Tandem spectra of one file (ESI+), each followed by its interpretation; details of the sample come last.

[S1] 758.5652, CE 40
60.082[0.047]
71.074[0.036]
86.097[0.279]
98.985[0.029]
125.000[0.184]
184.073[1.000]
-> Likely the lipid PC 34:3 (C42H78NO8P, [M+H]+). What was isolated is the M+2 isotope of that ion. Observed at 395 s.

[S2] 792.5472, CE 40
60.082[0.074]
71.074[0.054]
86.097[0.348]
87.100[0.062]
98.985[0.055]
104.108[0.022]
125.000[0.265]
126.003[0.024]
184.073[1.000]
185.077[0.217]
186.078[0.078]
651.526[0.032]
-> Tentative composition C45H77NO8P+. The spectrum may be mixed. Observed at 396 s.

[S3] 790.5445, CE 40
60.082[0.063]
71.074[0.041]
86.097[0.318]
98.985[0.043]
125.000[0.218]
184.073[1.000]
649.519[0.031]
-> Fragments with one fitting formula: 86.097 C5H12N+, 60.082 C3H10N+. The spectrum may be mixed. Observed at 393 s.

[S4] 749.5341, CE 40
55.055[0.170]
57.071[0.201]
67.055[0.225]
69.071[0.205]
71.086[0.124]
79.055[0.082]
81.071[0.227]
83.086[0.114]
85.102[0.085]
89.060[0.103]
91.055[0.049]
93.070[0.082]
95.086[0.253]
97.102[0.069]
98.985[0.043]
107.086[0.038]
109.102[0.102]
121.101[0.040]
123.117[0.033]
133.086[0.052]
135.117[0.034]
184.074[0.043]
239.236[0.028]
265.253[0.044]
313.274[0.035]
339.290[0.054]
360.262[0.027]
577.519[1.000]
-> The ion is C40H78O10P+. Observed at 397 s.
Fragment ions: 55.055 C4H7+; 57.071 C4H9+; 67.055 C5H7+; 69.071 C5H9+; 71.086 C5H11+; 79.055 C6H7+; 81.071 C6H9+; 83.086 C6H11+; 85.102 C6H13+; 91.055 C7H7+; 93.070 C7H9+; 95.086 C7H11+; 97.102 C7H13+; 98.985 H4O4P+; 109.102 C8H13+; 121.101 C9H13+; 265.253 C18H33O+

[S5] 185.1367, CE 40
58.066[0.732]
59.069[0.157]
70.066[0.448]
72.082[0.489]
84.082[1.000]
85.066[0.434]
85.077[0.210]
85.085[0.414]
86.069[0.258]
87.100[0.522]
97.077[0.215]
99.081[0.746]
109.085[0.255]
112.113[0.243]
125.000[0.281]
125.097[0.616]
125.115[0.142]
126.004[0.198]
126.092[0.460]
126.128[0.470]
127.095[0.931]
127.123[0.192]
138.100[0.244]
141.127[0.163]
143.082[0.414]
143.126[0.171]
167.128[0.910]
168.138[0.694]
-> C10H18NO2+; most likely C10H17NO2 as [M+H]+. No structure assigned. What was isolated is the M+1 isotope of that ion. The spectrum may be mixed. Observed at 390 s.

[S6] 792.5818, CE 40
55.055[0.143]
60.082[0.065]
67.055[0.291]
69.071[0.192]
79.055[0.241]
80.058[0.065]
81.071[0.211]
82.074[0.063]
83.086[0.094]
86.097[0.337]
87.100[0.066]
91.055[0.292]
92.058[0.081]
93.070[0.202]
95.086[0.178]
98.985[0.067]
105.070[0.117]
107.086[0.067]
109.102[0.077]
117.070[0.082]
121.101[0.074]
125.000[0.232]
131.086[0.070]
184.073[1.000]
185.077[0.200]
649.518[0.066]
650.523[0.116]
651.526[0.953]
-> A weak lead: PC O-38:7, C46H80NO7P, [M+H]+. What was isolated is the M+2 isotope of that ion. The spectrum may be mixed. Observed at 388 s.

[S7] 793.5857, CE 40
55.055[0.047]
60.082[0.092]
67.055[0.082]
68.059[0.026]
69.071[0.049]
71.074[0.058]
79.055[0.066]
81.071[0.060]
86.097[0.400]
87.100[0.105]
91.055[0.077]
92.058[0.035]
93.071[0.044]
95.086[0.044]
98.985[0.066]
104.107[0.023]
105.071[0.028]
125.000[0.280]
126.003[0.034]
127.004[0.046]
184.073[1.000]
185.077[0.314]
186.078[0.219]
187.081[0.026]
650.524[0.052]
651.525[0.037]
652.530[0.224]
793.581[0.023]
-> Tentative composition C45H82N2O7P+. This ion alone may not settle the call. The spectrum may be mixed. Observed at 390 s.
Fragment ions: 55.055 C4H7+; 60.082 C3H10N+; 67.055 C5H7+; 69.071 C5H9+; 79.055 C6H7+; 81.071 C6H9+; 86.097 C5H12N+; 91.055 C7H7+; 93.071 C7H9+; 95.086 C7H11+; 98.985 H4O4P+; 125.000 C2H6O4P+; 184.073 C5H15NO4P+; 652.530 C35H75NO7P+; 793.581 precursor

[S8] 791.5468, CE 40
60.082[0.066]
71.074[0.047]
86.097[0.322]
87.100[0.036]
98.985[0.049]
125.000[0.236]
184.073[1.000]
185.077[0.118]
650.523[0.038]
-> Tentative composition C45H77NO8P+. The spectrum may be mixed. Observed at 393 s.

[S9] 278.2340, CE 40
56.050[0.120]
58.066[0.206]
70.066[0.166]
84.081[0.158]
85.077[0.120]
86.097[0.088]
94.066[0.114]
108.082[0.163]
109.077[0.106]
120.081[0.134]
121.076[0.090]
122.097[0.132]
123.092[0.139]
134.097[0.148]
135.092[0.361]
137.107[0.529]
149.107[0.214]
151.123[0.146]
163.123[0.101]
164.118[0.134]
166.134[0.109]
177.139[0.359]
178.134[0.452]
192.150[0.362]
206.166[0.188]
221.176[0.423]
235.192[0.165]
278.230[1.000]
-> Fragments with one fitting formula: 123.092 C7H11N2+, 121.076 C7H9N2+, 109.077 C6H9N2+, 86.097 C5H12N+, 85.077 C4H9N2+, 70.066 C4H8N+, 58.066 C3H8N+, 56.050 C3H6N+. Observed at 390 s.

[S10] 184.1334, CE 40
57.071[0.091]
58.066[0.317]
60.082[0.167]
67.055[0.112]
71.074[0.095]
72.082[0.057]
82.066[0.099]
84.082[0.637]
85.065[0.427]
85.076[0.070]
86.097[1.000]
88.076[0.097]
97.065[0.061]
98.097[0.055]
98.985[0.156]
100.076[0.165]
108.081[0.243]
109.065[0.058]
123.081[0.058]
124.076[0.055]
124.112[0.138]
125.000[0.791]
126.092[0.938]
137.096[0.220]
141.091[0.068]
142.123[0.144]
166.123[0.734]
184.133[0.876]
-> C10H18NO2+; most likely C10H17NO2 as [M+H]+. No structure assigned. The spectrum may be mixed. Observed at 392 s.
Fragment ions: 57.071 C4H9+; 58.066 C3H8N+; 60.082 C3H10N+; 67.055 C5H7+; 72.082 C4H10N+; 82.066 C5H8N+; 84.082 C5H10N+; 85.065 C5H9O+; 86.097 C5H12N+; 88.076 C4H10NO+; 97.065 C6H9O+; 98.097 C6H12N+; 100.076 C5H10NO+; 108.081 C7H10N+; 109.065 C7H9O+; 123.081 C8H11O+; 124.076 C7H10NO+; 124.112 C8H14N+; 126.092 C7H12NO+; 137.096 C9H13O+; 141.091 C8H13O2+; 142.123 C8H16NO+; 166.123 C10H16NO+; 184.133 precursor

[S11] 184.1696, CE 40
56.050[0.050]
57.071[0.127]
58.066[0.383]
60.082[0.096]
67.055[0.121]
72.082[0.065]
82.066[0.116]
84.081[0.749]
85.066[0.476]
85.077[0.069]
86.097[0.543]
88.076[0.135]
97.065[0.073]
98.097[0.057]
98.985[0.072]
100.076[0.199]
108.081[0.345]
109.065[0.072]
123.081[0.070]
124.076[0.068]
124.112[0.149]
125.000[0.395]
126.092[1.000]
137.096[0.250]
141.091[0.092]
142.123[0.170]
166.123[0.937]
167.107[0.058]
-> Tentative composition C11H22NO+. The call may need more than this one scan. The spectrum may be mixed. Observed at 398 s.
Fragment ions: 56.050 C3H6N+; 57.071 C4H9+; 58.066 C3H8N+; 60.082 C3H10N+; 67.055 C5H7+; 72.082 C4H10N+; 82.066 C5H8N+; 84.081 C5H10N+; 85.066 C5H9O+; 86.097 C5H12N+; 88.076 C4H10NO+; 97.065 C6H9O+; 98.097 C6H12N+; 100.076 C5H10NO+; 124.112 C8H14N+; 126.092 C7H12NO+; 142.123 C8H16NO+

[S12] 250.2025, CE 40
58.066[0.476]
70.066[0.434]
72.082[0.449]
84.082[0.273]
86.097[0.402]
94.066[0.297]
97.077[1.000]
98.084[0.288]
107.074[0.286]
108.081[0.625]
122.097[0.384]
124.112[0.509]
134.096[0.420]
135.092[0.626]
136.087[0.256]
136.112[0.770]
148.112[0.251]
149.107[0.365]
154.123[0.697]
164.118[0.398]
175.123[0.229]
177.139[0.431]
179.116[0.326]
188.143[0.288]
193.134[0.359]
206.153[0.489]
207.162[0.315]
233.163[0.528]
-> Tentative formulas, best first: C13H24N5+ (score 0.13, explains 77%). Fragments with one fitting formula: 136.087 C7H10N3+, 97.077 C5H9N2+, 86.097 C5H12N+, 72.082 C4H10N+, 58.066 C3H8N+. The spectrum may be mixed. Observed at 389 s.

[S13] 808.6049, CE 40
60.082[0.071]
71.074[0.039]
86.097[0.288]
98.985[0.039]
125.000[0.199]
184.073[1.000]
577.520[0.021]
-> Fragments with one fitting formula: 86.097 C5H12N+, 60.082 C3H10N+. The spectrum may be mixed. Observed at 398 s.

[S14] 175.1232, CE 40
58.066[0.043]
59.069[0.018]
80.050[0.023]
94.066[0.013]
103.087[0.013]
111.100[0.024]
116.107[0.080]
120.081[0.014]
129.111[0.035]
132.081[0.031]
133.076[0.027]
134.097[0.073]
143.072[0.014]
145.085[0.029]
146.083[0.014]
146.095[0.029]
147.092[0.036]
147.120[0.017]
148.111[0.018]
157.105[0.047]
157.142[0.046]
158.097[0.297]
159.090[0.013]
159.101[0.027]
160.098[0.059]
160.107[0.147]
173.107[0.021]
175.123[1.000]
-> Neutral losses: NH3 to 158.097, C2H4 to 147.092. Fragments with one fitting formula: 147.092 C9H11N2+, 80.050 C5H6N+, 58.066 C3H8N+. Observed at 391 s.

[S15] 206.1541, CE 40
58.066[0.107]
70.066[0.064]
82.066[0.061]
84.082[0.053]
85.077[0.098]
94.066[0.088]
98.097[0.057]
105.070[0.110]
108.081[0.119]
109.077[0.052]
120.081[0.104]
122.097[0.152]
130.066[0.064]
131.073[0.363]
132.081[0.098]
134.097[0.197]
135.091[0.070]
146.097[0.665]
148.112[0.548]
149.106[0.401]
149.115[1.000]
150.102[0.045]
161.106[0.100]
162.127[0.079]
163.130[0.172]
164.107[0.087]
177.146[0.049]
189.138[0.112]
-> C13H20NO+; most likely C13H19NO as [M+H]+. No structure assigned. The spectrum may be mixed. Observed at 387 s.
Fragment ions: 58.066 C3H8N+; 70.066 C4H8N+; 82.066 C5H8N+; 84.082 C5H10N+; 94.066 C6H8N+; 98.097 C6H12N+; 105.070 C8H9+; 108.081 C7H10N+; 131.073 C9H9N+•; 132.081 C9H10N+; 146.097 C10H12N+; 148.112 C10H14N+
Possible structures for C13H19NO [M+H]+ (probability): CC(=O)CC(C)NCCc1ccccc1 41%; none of these 59%

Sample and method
Sample origin: Mus musculus
Instrument: Thermo Q Exactive Plus Orbitrap
Sample: method: positive ion mode, reversed phase C18; treatment: sham surgery (control); genotype: Fgf21 floxed control (wild type); material: heart; time: 8 weeks post-surgery; surgery: Sham
Project: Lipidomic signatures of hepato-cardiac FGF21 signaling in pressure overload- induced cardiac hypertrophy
